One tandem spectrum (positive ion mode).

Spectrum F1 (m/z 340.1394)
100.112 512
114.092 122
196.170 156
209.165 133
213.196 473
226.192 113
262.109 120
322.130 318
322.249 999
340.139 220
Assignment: Ion formula probably C16H22NO7+. A better scan would help confirm this. Observed at 4.0 min.

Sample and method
Source given for the study: environmental samples
Acquired on: Q Exactive
Study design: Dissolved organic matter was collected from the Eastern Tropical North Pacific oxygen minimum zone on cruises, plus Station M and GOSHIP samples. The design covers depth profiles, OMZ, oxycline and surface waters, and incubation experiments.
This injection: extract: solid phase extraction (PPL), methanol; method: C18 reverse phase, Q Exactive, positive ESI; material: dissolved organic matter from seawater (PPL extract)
Title: Lab ETNP 2017 and 2018
Tags: DOM, marine metabolomes
MassIVE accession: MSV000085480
